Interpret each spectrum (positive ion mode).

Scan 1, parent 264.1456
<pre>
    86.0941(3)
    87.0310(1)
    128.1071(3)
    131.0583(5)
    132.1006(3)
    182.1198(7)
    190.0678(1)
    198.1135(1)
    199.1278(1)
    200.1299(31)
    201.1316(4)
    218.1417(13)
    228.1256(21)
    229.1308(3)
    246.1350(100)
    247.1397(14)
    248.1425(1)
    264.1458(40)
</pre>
Ion formula C11H22NO6+; adduct and structure open. A better scan would help confirm this. RT = 0.7 min.
Peaks:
  264.1458: precursor
  246.1350: C11H20NO5+ (loss of H2O)

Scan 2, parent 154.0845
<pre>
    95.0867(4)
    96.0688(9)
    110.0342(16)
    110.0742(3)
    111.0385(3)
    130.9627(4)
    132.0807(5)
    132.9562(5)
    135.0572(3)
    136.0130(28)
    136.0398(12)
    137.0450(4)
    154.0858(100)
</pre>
Ion formula probably C6H13NNaO2+. A better scan would help confirm this. RT = 0.6 min

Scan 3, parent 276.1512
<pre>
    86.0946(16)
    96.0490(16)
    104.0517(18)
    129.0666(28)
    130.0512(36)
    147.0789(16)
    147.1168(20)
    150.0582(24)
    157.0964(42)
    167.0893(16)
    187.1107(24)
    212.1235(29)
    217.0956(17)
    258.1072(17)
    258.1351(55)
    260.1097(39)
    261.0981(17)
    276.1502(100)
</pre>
Fragments with one fitting formula: 147.1168 C11H15+. RT = 0.6 min

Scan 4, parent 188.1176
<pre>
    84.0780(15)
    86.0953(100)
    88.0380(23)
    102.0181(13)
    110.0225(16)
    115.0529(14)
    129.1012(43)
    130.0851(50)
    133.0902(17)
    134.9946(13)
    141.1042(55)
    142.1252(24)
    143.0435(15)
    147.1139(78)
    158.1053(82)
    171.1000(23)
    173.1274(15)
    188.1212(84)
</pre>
Precursor loses CH2O to 158.1053. Fragments with one fitting formula: 86.0953 C5H12N+. Often a marker: 86.0953 (leucine or isoleucine immonium); isomers are possible. RT = 0.6 min

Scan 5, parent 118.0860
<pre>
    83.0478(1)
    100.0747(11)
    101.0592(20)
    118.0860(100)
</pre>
Ion formula C5H12NO2+; adduct and structure open. A better scan would help confirm this. RT = 0.3 min.
Peaks:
  118.0860: precursor
  101.0592: C5H9O2+ (loss of NH3)
  100.0747: C5H10NO+ (loss of H2O)

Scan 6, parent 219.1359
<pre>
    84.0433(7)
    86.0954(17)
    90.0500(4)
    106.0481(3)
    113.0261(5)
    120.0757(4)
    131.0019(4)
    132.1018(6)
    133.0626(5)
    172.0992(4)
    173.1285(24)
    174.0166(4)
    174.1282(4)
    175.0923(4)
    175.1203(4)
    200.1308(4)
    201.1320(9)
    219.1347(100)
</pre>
[M+H]+ of C9H18N2O4; a weak lead is Serylleucine, CC(C)CC(NC(=O)C(N)CO)C(=O)O or something close to it. RT = 0.4 min

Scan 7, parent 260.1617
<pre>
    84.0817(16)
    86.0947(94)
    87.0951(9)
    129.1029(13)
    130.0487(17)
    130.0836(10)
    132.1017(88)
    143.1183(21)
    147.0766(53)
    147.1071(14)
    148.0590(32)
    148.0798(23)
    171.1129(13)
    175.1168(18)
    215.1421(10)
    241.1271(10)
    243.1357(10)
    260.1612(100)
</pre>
C11H22N3O4+; most likely C11H21N3O4 as [M+H]+. No structure assigned. Likely class: Carboxylic acids and derivatives. RT = 0.7 min.
Peaks:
  260.1612: precursor
  243.1357: C11H19N2O4+ (loss of NH3)
  171.1129: C8H15N2O2+ (loss of C3H7NO2)
  147.0766: C5H11N2O3+
  143.1183: C7H15N2O+
  132.1017: C6H14NO2+
  130.0487: C5H8NO3+
  129.1029: C6H13N2O+
  84.0817: C5H10N+

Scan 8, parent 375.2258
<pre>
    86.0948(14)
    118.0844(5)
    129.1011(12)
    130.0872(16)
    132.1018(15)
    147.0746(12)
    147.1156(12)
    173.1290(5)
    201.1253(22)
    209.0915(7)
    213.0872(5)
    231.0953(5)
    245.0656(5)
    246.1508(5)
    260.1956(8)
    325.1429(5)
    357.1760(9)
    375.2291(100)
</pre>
Fragments with one fitting formula: 130.0872 C6H12NO2+. Formula candidates: C16H31N4O6+ (score 0.40, explains 63%). RT = 0.6 min

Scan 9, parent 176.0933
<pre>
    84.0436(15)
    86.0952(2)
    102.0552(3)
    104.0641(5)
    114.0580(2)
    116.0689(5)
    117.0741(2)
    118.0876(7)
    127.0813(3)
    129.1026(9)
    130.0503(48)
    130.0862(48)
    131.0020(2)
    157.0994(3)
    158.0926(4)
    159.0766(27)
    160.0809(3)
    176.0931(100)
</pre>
[M+H]+ of C7H13NO4; best candidate, uncertain: Poly(gamma-ethyl L-glutamate), CCOC(=O)CCC(N)C(=O)O. Likely class: Carboxylic acids and derivatives. A better scan would help confirm this. RT = 0.6 min.
Peaks:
  176.0931: precursor
  130.0862: C6H12NO2+ (loss of CH2O2)
  130.0503: C5H8NO3+ (loss of C2H6O)
  102.0552: C4H8NO2+ (loss of C3H6O2)
  84.0436: C4H6NO+ (loss of C3H8O3)
Chance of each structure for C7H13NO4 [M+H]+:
  Poly(gamma-ethyl L-glutamate), CCOC(=O)CCC(N)C(=O)O 0.63
  none of these 0.37

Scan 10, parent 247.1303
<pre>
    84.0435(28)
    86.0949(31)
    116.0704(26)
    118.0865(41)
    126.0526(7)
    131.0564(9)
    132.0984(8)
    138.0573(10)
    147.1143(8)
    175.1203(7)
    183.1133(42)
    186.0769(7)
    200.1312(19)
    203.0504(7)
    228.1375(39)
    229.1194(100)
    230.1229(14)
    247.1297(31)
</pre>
C10H19N2O5+; most likely C10H18N2O5 as [M+H]+. No structure assigned. Likely class: Carboxylic acids and derivatives. RT = 0.5 min.
Peaks:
  247.1297: precursor
  229.1194: C10H17N2O4+ (loss of H2O)
  186.0769: C8H12NO4+ (loss of C2H7NO)
  183.1133: C9H15N2O2+ (loss of CH2O2 + H2O)
  118.0865: C5H12NO2+
  116.0704: C5H10NO2+
  84.0435: C4H6NO+
Chance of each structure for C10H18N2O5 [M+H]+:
  Asp-Ile, CCC(C)C(NC(=O)C(N)CC(=O)O)C(=O)O 0.20
  none of these 0.80

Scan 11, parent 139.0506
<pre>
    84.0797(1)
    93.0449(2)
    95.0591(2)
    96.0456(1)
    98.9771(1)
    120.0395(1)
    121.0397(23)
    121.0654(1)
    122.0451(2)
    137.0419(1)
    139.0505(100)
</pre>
[M+H]+ of C6H6N2O2, probably Urocanic acid, O=C(O)C=Cc1cnc[nH]1. Likely class: Azoles. RT = 0.4 min.
Peaks:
  139.0505: precursor
  121.0397: C6H5N2O+ (loss of H2O)
  93.0449: C5H5N2+ (loss of CH2O2)
Chance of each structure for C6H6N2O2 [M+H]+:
  Urocanic acid, O=C(O)C=Cc1cnc[nH]1 0.89
  2-(1H-pyrimidin-6-ylidene)acetic acid, O=C(O)C=C1C=CN=CN1 0.04
  none of these 0.07

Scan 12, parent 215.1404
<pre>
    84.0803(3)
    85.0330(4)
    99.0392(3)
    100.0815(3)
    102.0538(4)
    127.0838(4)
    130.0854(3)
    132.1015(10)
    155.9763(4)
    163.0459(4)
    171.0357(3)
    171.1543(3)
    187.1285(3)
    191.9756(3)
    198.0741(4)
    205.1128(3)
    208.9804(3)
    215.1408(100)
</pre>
Ion formula C10H19N2O3+; adduct and structure open. A better scan would help confirm this. RT = 0.6 min

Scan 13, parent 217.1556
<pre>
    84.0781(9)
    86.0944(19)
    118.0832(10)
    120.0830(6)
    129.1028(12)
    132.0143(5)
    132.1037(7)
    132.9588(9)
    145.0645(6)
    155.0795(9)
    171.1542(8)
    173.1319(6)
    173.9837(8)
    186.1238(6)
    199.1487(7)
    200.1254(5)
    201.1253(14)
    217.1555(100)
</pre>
C10H21N2O3+; most likely C10H20N2O3 as [M+H]+. No structure assigned. RT = 0.7 min

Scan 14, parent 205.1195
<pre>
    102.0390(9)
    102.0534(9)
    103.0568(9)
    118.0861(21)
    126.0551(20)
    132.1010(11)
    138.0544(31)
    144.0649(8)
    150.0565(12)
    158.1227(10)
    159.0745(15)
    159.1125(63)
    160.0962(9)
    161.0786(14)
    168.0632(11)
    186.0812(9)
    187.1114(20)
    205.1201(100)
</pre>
C8H17N2O4+; most likely C8H16N2O4 as [M+H]+. No structure assigned. Likely class: Carboxylic acids and derivatives. RT = 0.5 min.
Peaks:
  205.1201: precursor
  160.0962: C7H14NO3+ (loss of CH3NO)
  159.1125: C7H15N2O2+ (loss of CH2O2)
  144.0649: C6H10NO3+ (loss of C2H7NO)
  138.0544: C7H8NO2+ (loss of CH9NO2)
  132.1010: C6H14NO2+ (loss of C2H3NO2)
  126.0551: C6H8NO2+ (loss of C2H9NO2)
  118.0861: C5H12NO2+ (loss of C3H5NO2)
Chance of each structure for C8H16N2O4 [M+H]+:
  CC(C)C(NC(CO)C(N)=O)C(=O)O 0.22
  CC(C)C(NCC(O)C(N)=O)C(=O)O 0.05
  none of these 0.73

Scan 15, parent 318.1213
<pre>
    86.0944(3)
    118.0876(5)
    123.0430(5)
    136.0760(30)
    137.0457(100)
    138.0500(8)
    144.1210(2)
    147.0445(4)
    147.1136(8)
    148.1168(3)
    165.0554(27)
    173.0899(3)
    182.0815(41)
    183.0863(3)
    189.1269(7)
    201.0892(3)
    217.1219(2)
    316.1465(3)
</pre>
No confident match or formula. RT = 0.5 min

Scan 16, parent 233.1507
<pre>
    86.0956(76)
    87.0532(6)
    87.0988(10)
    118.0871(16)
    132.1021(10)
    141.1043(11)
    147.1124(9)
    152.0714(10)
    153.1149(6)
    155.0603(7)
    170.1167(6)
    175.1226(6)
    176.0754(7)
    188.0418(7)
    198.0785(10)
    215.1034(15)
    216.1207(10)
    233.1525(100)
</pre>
Formula candidates: C10H21N2O4+ (score 0.67, explains 42%). If C10H21N2O4+: fragments: 170.1167 C9H16NO2+, 152.0714 C8H10NO2+, 147.1124 C6H15N2O2+, 132.1021 C6H14NO2+, 118.0871 C5H12NO2+, 86.0956 C5H12N+. RT = 0.5 min

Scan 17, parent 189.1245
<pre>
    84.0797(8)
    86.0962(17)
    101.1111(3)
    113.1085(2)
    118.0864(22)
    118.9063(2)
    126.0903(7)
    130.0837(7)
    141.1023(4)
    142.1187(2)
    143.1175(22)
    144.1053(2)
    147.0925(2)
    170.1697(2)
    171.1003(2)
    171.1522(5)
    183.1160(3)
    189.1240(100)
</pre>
C8H17N2O3+; most likely C8H16N2O3 as [M+H]+. No structure assigned. Likely class: Carboxylic acids and derivatives. RT = 0.4 min.
Peaks:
  189.1240: precursor
  143.1175: C7H15N2O+ (loss of CH2O2)
  141.1023: C7H13N2O+ (loss of CH4O2)
  126.0903: C7H12NO+ (loss of CH5NO2)
  118.0864: C5H12NO2+ (loss of C3H5NO)
  113.1085: C6H13N2+ (loss of C2H4O3)
  86.0962: C5H12N+
  84.0797: C5H10N+

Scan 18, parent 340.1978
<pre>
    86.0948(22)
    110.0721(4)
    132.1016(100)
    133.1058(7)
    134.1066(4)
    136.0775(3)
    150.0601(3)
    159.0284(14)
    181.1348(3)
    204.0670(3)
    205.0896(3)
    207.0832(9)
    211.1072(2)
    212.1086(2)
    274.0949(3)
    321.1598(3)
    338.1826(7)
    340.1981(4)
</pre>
Formula candidates: C14H30NO8+ (score 0.15, explains 36%). RT = 0.5 min

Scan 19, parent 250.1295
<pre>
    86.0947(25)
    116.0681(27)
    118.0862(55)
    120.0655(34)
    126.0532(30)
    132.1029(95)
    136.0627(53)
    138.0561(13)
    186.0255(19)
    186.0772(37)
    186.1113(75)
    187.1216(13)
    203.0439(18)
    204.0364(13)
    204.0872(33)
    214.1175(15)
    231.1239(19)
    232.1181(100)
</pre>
C10H20NO6+; most likely C10H19NO6 as [M+H]+. No structure assigned. RT = 0.5 min.
Peaks:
  232.1181: C10H18NO5+ (loss of H2O)
  204.0872: C8H14NO5+ (loss of C2H6O)
  186.1113: C9H16NO3+ (loss of CH2O2 + H2O)
  186.0772: C8H12NO4+ (loss of C2H8O2)
  138.0561: C7H8NO2+
  132.1029: C6H14NO2+
  120.0655: C4H10NO3+
  118.0862: C5H12NO2+

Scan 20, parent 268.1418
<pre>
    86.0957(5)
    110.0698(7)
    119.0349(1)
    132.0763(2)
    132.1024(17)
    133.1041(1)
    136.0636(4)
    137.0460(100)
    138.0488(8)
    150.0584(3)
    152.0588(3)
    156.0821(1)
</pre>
Ion formula probably C10H22NO7+. This ion alone may not settle the call. RT = 0.4 min

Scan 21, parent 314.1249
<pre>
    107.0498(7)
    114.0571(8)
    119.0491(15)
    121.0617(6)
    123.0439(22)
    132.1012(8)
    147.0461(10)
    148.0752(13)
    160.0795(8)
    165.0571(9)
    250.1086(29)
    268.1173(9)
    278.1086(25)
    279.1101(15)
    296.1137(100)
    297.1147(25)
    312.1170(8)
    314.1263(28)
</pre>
Ion formula probably C14H20NO7+. A better scan would help confirm this. RT = 0.7 min.
Peaks:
  314.1263: precursor
  296.1137: C14H18NO6+ (loss of H2O)
  279.1101: C14H17NO5+•
  268.1173: C13H18NO5+ (loss of CH2O2)
  250.1086: C13H16NO4+ (loss of CH2O2 + H2O)
  148.0752: C9H10NO+
  132.1012: C6H14NO2+
  123.0439: C7H7O2+
  119.0491: C8H7O+
  107.0498: C7H7O+

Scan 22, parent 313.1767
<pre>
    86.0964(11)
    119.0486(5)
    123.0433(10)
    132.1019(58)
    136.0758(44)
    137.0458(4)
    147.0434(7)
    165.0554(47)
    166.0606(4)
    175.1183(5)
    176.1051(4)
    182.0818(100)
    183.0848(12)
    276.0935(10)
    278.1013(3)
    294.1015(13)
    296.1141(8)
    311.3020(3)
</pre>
Formula candidates: C15H25N2O5+ (score 0.51, explains 66%). Top candidate: [M+H]+ of C15H24N2O5. If C15H25N2O5+: assigned ions: 182.0818 C9H12NO3+, 165.0554 C9H9O3+, 147.0434 C9H7O2+, 136.0758 C8H10NO+, 132.1019 C6H14NO2+, 123.0433 C7H7O2+, 119.0486 C8H7O+, 86.0964 C5H12N+. RT = 0.5 min

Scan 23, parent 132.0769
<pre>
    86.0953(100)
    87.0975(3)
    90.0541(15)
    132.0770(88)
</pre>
Ion formula C4H10N3O2+; adduct and structure open. RT = 0.3 min

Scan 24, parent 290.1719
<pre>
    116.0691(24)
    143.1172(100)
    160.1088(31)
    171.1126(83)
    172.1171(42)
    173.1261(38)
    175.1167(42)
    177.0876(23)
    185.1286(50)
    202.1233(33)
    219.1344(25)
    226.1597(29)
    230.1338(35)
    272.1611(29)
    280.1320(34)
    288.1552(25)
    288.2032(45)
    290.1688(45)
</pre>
C12H24N3O5+; most likely C12H23N3O5 as [M+H]+. No structure assigned. RT = 0.7 min

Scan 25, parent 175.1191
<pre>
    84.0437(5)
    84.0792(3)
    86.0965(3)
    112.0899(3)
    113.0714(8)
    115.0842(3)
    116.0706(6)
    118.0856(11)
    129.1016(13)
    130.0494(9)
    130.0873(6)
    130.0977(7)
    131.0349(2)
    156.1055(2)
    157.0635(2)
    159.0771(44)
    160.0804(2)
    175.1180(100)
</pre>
Ion formula C6H15N4O2+; adduct and structure open. A better scan would help confirm this. RT = 0.3 min

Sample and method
Organism or sample type: Mus musculus
Mass spectrometer: maXis
Study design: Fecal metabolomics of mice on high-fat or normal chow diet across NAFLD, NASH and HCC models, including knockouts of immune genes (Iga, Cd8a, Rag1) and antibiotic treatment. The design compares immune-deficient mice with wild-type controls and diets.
Genotype: Iga knockout
Health: obese no IgA
Antibiotics: none
Time: 11 months
Treatment: high-fat diet
Strain: C57Bl/6
Method: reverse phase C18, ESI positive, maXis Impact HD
Extract: ethanol-water (9:1)
Material: feces
Title: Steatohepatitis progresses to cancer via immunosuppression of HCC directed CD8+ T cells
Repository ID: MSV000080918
